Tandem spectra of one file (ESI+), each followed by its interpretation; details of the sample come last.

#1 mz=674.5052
- > 60 %: 117.0909 [C6H13O2+]
- 25–60 %: 175.1328 [C9H19O3+]
- 5–25 %: 233.1747 [C12H25O4+], 115.0753 [C6H11O2+], 99.0803 [C6H11O+]
- ≤ 5 %: 447.3464, 291.2163, 101.0961, 97.0648
Result: [M+NH4]+ of C33H68O12, probably PPG (11), CC(O)COC(C)COC(C)COC(C)COC(C)COC(C)COC(C)COC(C)COC(C)COC(C)COC(C)CO. Class: Organooxygen compounds. Retention 572 s.
Ranked candidates for C33H68O12 [M+NH4]+: PPG (11), CC(O)COC(C)COC(C)COC(C)COC(C)COC(C)COC(C)COC(C)COC(C)COC(C)COC(C)CO: 71%; not listed: 29%

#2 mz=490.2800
- > 60 %: 490.2822 [C27H40NO7+ (precursor)], 455.2421 [C27H35O6+ loss of H2O + NH3], 119.0854 [C9H11+]
- 25–60 %: 473.2569, 472.2722, 437.2253, 202.0706 [C8H12NO5+], 200.0554 [C8H10NO5+], 189.1634 [C14H21+], 173.1326 [C13H17+], 133.1011, 123.1168 [C9H15+], 121.1011, 109.1012 [C8H13+], 107.0855 [C8H11+], 95.0855 [C7H11+], 93.0699 [C7H9+], 81.0699 [C6H9+]
Result: Ion formula probably C27H40NO7+. A better scan would help confirm this. Retention 561 s.

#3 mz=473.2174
- > 60 %: 173.1324 [C13H17+], 159.1166 [C12H15+], 147.1165 [C11H15+], 145.1012 [C11H13+], 133.1010, 123.0803, 121.1011, 119.0854 [C9H11+], 109.1012 [C8H13+], 109.0647 [C7H9O+], 107.0854 [C8H11+], 95.0855 [C7H11+], 93.0700 [C7H9+]
- 25–60 %: 455.2458, 161.0963 [C11H13O+], 135.1169 [C10H15+], 135.0802 [C9H11O+], 81.0700 [C6H9+]
Result: Ion formula probably C26H33O8+. Retention 533 s.

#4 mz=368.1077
- > 60 %: 368.1076 [C16H19FN3O4S+ (precursor)]
- 25–60 %: 290.1298 [C15H17FN3O2+ loss of CH2O2S], 261.0909 [C10H17N2O4S+]
- 5–25 %: 333.2060, 315.1945, 287.2004, 274.0984 [C14H13FN3O2+ loss of C2H6O2S], 217.1018 [C14H14FO+]
- ≤ 5 %: 351.2164, 289.1225 [C15H16FN3O2+•], 202.0768 [C11H9FN3+], 145.1011 [C11H13+], 133.1012, 119.0856 [C9H11+], 109.1011 [C8H13+], 107.0855 [C8H11+], 95.0856 [C7H11+], 93.0699 [C7H9+]
Result: Tentatively CC(C)c1nc(N(C)S(C)(=O)=O)nc(-c2ccc(F)cc2)c1C(=O)O or a related isomer (C16H18FN3O4S, [M+H]+). Retention 542 s.
Ranked candidates for C16H18FN3O4S [M+H]+: CC(C)c1nc(N(C)S(C)(=O)=O)nc(-c2ccc(F)cc2)c1C(=O)O: 28%; not listed: 72%

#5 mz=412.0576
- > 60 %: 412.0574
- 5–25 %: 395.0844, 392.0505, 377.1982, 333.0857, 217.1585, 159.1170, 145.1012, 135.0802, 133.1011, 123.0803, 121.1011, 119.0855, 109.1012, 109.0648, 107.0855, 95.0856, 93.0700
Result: Ion formula C17H13F3N3O4S+; adduct and structure open. A better scan would help confirm this. Retention 520 s.

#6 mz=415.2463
- > 60 %: 415.2473 [C18H40O8P+ (precursor)], 199.0730 [C6H16O5P+]
- 25–60 %: 397.2428, 299.1620 [C12H28O6P+], 159.1170 [C12H15+], 145.1013 [C11H13+], 133.1010, 124.9998 [C2H6O4P+], 121.1012, 119.0855 [C9H11+], 109.1012 [C8H13+], 107.0855 [C8H11+], 105.0700 [C8H9+], 101.0962 [C6H13O+], 95.0854 [C7H11+], 93.0699 [C7H9+], 83.0857 [C6H11+], 81.0699 [C6H9+]
Result: Likely bis(2-butoxyethyl) 2-(3-hydroxybutoxy)ethyl phosphate, CCCCOCCOP(=O)(OCCOCCCC)OCCOCCC(C)O or a close isomer (C18H39O8P, [M+H]+). Class: Organic phosphoric acids and derivatives. A better scan would help confirm this. Retention 569 s.

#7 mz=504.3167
- > 60 %: 469.2585, 444.2465, 233.1898 [C16H25O+], 215.1795 [C16H23+], 135.1167 [C10H15+], 133.1012, 121.1011, 107.0854 [C8H11+], 95.0855 [C7H11+]
- 25–60 %: 487.2771, 159.1167 [C12H15+], 149.1325 [C11H17+], 147.1167 [C11H15+], 145.1011 [C11H13+], 119.0855 [C9H11+], 109.1012 [C8H13+], 93.0699 [C7H9+], 81.0700 [C6H9+]
Result: Likely formula C25H42O9 ([M+NH4]+, ion C25H46NO9+). Retention 573 s.

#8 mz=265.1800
- > 60 %: 265.1796 [C16H25O3+ (precursor)]
- 25–60 %: 247.1691 [C16H23O2+ loss of H2O], 247.1326, 205.0859
- 5–25 %: 233.1534 [C15H21O2+ loss of CH4O], 219.1384 [C14H19O2+ loss of C2H6O], 205.1587 [C14H21O+ loss of C2H4O2], 205.1222 [C13H17O2+ loss of C3H8O], 187.1478 [C14H19+ loss of C2H6O3], 145.1012 [C11H13+], 135.0804 [C9H11O+], 121.1010, 113.0596 [C6H9O2+], 109.1012 [C8H13+], 107.0855 [C8H11+], 95.0855 [C7H11+], 85.0648 [C5H9O+], 81.0700 [C6H9+]
Result: Ion formula C16H25O3+; adduct and structure open. Retention 553 s.

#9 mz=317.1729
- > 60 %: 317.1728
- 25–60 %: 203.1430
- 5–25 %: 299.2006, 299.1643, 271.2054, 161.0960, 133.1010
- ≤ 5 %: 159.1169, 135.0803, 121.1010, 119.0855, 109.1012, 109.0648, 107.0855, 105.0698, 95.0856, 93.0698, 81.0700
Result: Fragments with one fitting formula: 159.1169 C12H15+, 135.0803 C9H11O+, 119.0855 C9H11+, 109.1012 C8H13+, 109.0648 C7H9O+, 107.0855 C8H11+, 105.0698 C8H9+, 95.0856 C7H11+, 93.0698 C7H9+, 81.0700 C6H9+. Ranked ion formulas (unconfirmed): C17H26NaO4+, score 0.08. Retention 553 s.

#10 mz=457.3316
- > 60 %: 190.1307, 189.1273 [C13H17O+]
- 25–60 %: 439.3317, 355.2268 [C23H31O3+], 147.0803 [C10H11O+]
- 5–25 %: 317.2108 [C20H29O3+], 199.1115 [C14H15O+], 159.1167 [C12H15+], 159.0804 [C11H11O+], 145.1012 [C11H13+], 133.1010, 123.1167 [C9H15+], 121.1011, 119.0855 [C9H11+], 107.0855 [C8H11+], 95.0855 [C7H11+], 93.0699 [C7H9+], 81.0700 [C6H9+]
Result: Likely formula C29H44O4 ([M+H]+, ion C29H45O4+). Retention 565 s.
Ranked candidates for C29H44O4 [M+H]+: Callystatin A, CCC(C=CC1CC=CC(=O)O1)=CC(C)CC=CC(C)=CC(C)C(=O)C(C)C(O)C(C)CC: 16%; CC(C)=CCCC1=C2C(CC3(C)C2CC(O)C2C4(C)CCC(O)C(C)C4CCC23C)OC1=O: 3%; not listed: 81%

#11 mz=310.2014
- > 60 %: 265.1797 [C16H25O3+ loss of CH3NO]
- 25–60 %: 225.0546, 195.0439
- 5–25 %: 213.0547, 167.0490 [C12H7O+]
- ≤ 5 %: 86.0965
Result: Ion formula probably C17H28NO4+. Retention 570 s.

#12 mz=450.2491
- > 60 %: 320.1870 [C19H22N5+]
- 25–60 %: 249.1133 [C15H13N4+], 221.1072 [C15H13N2+], 210.0912 [C14H12NO+]
- 5–25 %: 415.2489, 415.2094, 369.2308, 366.1920 [C20H24N5O2+ loss of C5H8O], 309.2427, 206.0837 [C14H10N2+•], 180.0806 [C13H10N+], 133.1013, 121.1010, 109.1012 [C8H13+], 107.0855 [C8H11+], 95.0855 [C7H11+], 81.0700 [C6H9+]
- ≤ 5 %: 220.0994
Result: Ion formula probably C25H32N5O3+. A better scan would help confirm this. Retention 573 s.
Ranked candidates for C25H31N5O3 [M+H]+: CCCCC(=O)N(Cc1ccc(-c2ccccc2-c2nnnn2C)cc1)C(C(=O)O)C(C)C: 24%; CCCCC(=O)N(Cc1ccc(-c2ccccc2-c2nnn(C)n2)cc1)C(C(=O)O)C(C)C: 6%; not listed: 70%

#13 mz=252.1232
- > 60 %: 252.1228 [C13H18NO4+ (precursor)], 224.0917 [C11H14NO4+ loss of C2H4], 196.0603 [C9H10NO4+ loss of C4H8]
- 5–25 %: 234.1562
- ≤ 5 %: 235.1693, 217.1582, 188.1516, 178.0498, 175.1120, 150.1272, 146.1046, 133.1012, 119.0856, 109.1015, 109.0651, 95.0856, 81.0703
Result: [M+H]+ of C13H17NO4, probably CCOC(=O)c1cc(C(=O)OCC)c(C)nc1C. Class: Pyridines and derivatives. Retention 541 s.
Ranked candidates for C13H17NO4 [M+H]+: CCOC(=O)c1cc(C(=O)OCC)c(C)nc1C: 71%; diethyl 2-ethylpyridine-3,5-dicarboxylate, CCOC(=O)c1cnc(CC)c(C(=O)OCC)c1: 8%; not listed: 21%

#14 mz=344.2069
- > 60 %: 201.1119 [C10H17O4+]
- 25–60 %: 99.0440 [C5H7O2+]
- 5–25 %: 327.1589, 326.2139, 326.1777, 309.2060, 309.1453, 291.1957, 183.1016 [C10H15O3+], 179.1067 [C11H15O2+], 147.1167 [C11H15+], 141.0908 [C8H13O2+], 121.1010, 111.0805 [C7H11O+], 109.1010 [C8H13+], 107.0856 [C8H11+], 95.0855 [C7H11+], 81.0700 [C6H9+]
Result: Ion formula probably C17H30NO6+. A better scan would help confirm this. Retention 567 s.

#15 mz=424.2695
- > 60 %: 297.1849 [C20H25O2+], 269.1898, 133.1011, 121.1011, 119.0855 [C9H11+], 107.0855 [C8H11+], 95.0855 [C7H11+]
- 25–60 %: 389.1937, 315.1960 [C20H27O3+], 251.1805, 173.1323 [C13H17+], 159.1168 [C12H15+], 145.1010 [C11H13+], 109.1012 [C8H13+], 109.0649 [C7H9O+], 105.0699 [C8H9+], 93.0699 [C7H9+], 81.0700 [C6H9+]
Result: Likely formula C23H34O6 ([M+NH4]+, ion C23H38NO6+). Retention 573 s.

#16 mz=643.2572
- > 60 %: 643.2567 [C28H44NaO15+ (precursor)]
- 25–60 %: 367.1364 [C16H24NaO8+], 281.0995 [C12H18NaO6+], 195.0628 [C8H12NaO4+]
- 5–25 %: 557.2216, 539.2084 [C24H36NaO12+], 471.1837 [C20H32NaO11+], 453.1732 [C20H30NaO10+], 385.1467 [C16H26NaO9+], 299.1101 [C12H20NaO7+], 213.0732 [C8H14NaO5+]
- ≤ 5 %: 157.1012, 137.0952, 109.0648, 107.0856, 95.0853, 95.0489, 93.0698
Result: [M+Na]+ of C28H44O15, probably CC(O)CC(=O)OC(C)CC(=O)OC(C)CC(=O)OC(C)CC(=O)OC(C)CC(=O)OC(C)CC(=O)OC(C)CC(=O)O. Class: Carboxylic acids and derivatives. Retention 531 s.
Ranked candidates for C28H44O15 [M+Na]+: CC(O)CC(=O)OC(C)CC(=O)OC(C)CC(=O)OC(C)CC(=O)OC(C)CC(=O)OC(C)CC(=O)OC(C)CC(=O)O: 79%; not listed: 21%

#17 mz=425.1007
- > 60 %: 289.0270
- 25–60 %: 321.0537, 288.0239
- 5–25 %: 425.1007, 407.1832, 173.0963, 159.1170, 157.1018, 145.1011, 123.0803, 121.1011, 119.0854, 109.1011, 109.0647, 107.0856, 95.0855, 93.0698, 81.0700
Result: Fragments with one fitting formula: 159.1170 C12H15+, 145.1011 C11H13+, 119.0854 C9H11+, 109.1011 C8H13+, 109.0647 C7H9O+, 107.0856 C8H11+, 95.0855 C7H11+, 93.0698 C7H9+, 81.0700 C6H9+. Retention 513 s.

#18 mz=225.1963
- > 60 %: 225.1961 [C13H25N2O+ (precursor)]
- 25–60 %: 100.1120 [C6H14N+]
- 5–25 %: 143.1178 [C7H15N2O+ loss of C6H10], 83.0856 [C6H11+]
- ≤ 5 %: 207.1379, 181.1222, 179.1429 [C12H19O+ loss of CH6N2], 165.1274, 123.0803, 121.1010, 119.0855, 111.0440, 109.1013 [C8H13+], 109.0648 [C7H9O+], 107.0855 [C8H11+], 99.0441, 95.0855 [C7H11+], 81.0700 [C6H9+]
Result: Tentatively Dicyclohexylurea, O=C(NC1CCCCC1)NC1CCCCC1 (C13H24N2O, [M+H]+). Retention 513 s.
Ranked candidates for C13H24N2O [M+H]+: Dicyclohexylurea, O=C(NC1CCCCC1)NC1CCCCC1: 70%; not listed: 30%

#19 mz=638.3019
- > 60 %: 155.0702 [C8H11O3+]
- 5–25 %: 345.1543 [C16H25O8+], 277.1279 [C12H21O7+], 259.1175 [C12H19O6+], 241.1069 [C12H17O5+], 191.0912 [C8H15O5+], 173.0808 [C8H13O4+], 87.0441 [C4H7O2+]
- ≤ 5 %: 449.2012, 431.1911, 363.1649 [C16H27O9+], 105.0546
Result: [M+NH4]+ of C28H44O15, probably CC(O)CC(=O)OC(C)CC(=O)OC(C)CC(=O)OC(C)CC(=O)OC(C)CC(=O)OC(C)CC(=O)OC(C)CC(=O)O. Class: Carboxylic acids and derivatives. Retention 531 s.
Ranked candidates for C28H44O15 [M+NH4]+: CC(O)CC(=O)OC(C)CC(=O)OC(C)CC(=O)OC(C)CC(=O)OC(C)CC(=O)OC(C)CC(=O)OC(C)CC(=O)O: 75%; not listed: 25%

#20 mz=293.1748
- > 60 %: 109.1012 [C8H13+]
- 5–25 %: 293.1749 [C17H25O4+ (precursor)], 275.2008, 275.1646 [C17H23O3+ loss of H2O], 257.1899, 247.1694 [C16H23O2+ loss of CH2O2], 217.1588 [C15H21O+ loss of C2H4O3], 173.1325 [C13H17+], 159.1169 [C12H15+], 137.0960 [C9H13O+], 127.1117 [C8H15O+], 121.1013, 119.0855 [C9H11+], 107.0856 [C8H11+], 105.0698 [C8H9+], 95.0855 [C7H11+], 85.0649 [C5H9O+], 81.0700 [C6H9+]
Result: Ion formula C17H25O4+; adduct and structure open. A better scan would help confirm this. Retention 558 s.

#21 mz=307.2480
- > 60 %: 289.1797
- 25–60 %: 271.1692, 261.1851, 243.1745, 173.1534 [C10H21O2+], 159.1168 [C12H15+], 145.1010 [C11H13+], 133.1010, 121.1011, 119.0854 [C9H11+], 117.0909 [C6H13O2+], 115.1116 [C7H15O+], 109.1011 [C8H13+], 109.0648 [C7H9O+], 107.0854 [C8H11+], 95.0854 [C7H11+], 95.0491 [C6H7O+], 81.0700 [C6H9+]
Result: Likely formula C16H34O5 ([M+H]+, ion C16H35O5+). Class: Organooxygen compounds. Retention 546 s.
Ranked candidates for C16H34O5 [M+H]+: CCCCOCC(C)OCC(C)OCC(C)OCC(C)O: 9%; 2-[2-[2-(2-butoxypropoxy)propoxy]propoxy]propan-1-ol, CCCCOC(C)COC(C)COC(C)COC(C)CO: 3%; not listed: 88%

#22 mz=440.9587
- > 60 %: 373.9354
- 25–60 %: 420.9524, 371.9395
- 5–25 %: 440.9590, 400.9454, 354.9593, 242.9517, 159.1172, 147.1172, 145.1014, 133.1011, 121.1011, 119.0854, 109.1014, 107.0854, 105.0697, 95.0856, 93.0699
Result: Neutral losses: HF to 420.9524. Fragments with one fitting formula: 159.1172 C12H15+, 147.1172 C11H15+, 145.1014 C11H13+, 119.0854 C9H11+, 109.1014 C8H13+, 107.0854 C8H11+, 105.0697 C8H9+, 95.0856 C7H11+, 93.0699 C7H9+. Retention 536 s.

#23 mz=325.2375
- > 60 %: 293.1747, 265.1797 [C16H25O3+ loss of C3H8O]
- 25–60 %: 167.1066 [C10H15O2+]
- 5–25 %: 237.1115, 233.1900 [C16H25O+ loss of C3H8O3], 215.1795 [C16H23+], 209.1167 [C12H17O3+], 159.1166 [C12H15+], 149.1325 [C11H17+], 139.1117 [C9H15O+], 135.1167 [C10H15+], 133.1010, 121.1011, 109.1012 [C8H13+], 107.0855 [C8H11+], 95.0855 [C7H11+], 93.0699 [C7H9+], 81.0700 [C6H9+]
Result: Ion formula C19H33O4+; adduct and structure open. Retention 572 s.

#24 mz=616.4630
- > 60 %: 117.0910 [C6H13O2+]
- 25–60 %: 175.1329 [C9H19O3+]
- 5–25 %: 233.1747 [C12H25O4+], 115.0753 [C6H11O2+], 107.0855 [C8H11+], 97.0648 [C6H9O+]
- ≤ 5 %: 236.1497 [C10H22NO5+], 135.0805 [C9H11O+], 133.1009, 123.0804, 119.0853 [C9H11+], 109.1012 [C8H13+], 105.0698, 101.0961 [C6H13O+], 99.0805 [C6H11O+], 95.0855 [C7H11+], 93.0700, 81.0701 [C6H9+]
Result: Tentatively PPG (10), CC(O)COC(C)COC(C)COC(C)COC(C)COC(C)COC(C)COC(C)COC(C)COC(C)CO (C30H62O11, [M+NH4]+). Retention 550 s.
Ranked candidates for C30H62O11 [M+NH4]+: PPG (10), CC(O)COC(C)COC(C)COC(C)COC(C)COC(C)COC(C)COC(C)COC(C)COC(C)CO: 67%; CC(O)COC(C)COC(C)COC(C)COC(C)COCC(C)OCC(C)OCC(C)OCC(C)OCC(C)O: 7%; not listed: 26%

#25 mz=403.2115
- > 60 %: 403.2099 [C23H31O6+ (precursor)]
- 25–60 %: 385.2431, 385.1967, 357.2060 [C22H29O4+ loss of CH2O2], 339.1953 [C22H27O3+ loss of CH2O2 + H2O], 159.1168 [C12H15+], 135.0803 [C9H11O+], 133.1010, 123.0803, 121.1010, 119.0855 [C9H11+], 109.1011 [C8H13+], 109.0650 [C7H9O+], 107.0855 [C8H11+], 105.0698 [C8H9+], 95.0855 [C7H11+], 93.0698 [C7H9+], 81.0699 [C6H9+]
Result: Ion formula C23H31O6+; adduct and structure open. Retention 530 s.

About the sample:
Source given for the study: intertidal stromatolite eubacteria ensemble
Acquired on: Q Exactive
Preparation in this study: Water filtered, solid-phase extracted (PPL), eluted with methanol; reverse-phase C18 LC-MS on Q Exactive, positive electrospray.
Site: S5
Setting: stromatolite barrage pool
Material: pool water (dissolved organic matter)
Method: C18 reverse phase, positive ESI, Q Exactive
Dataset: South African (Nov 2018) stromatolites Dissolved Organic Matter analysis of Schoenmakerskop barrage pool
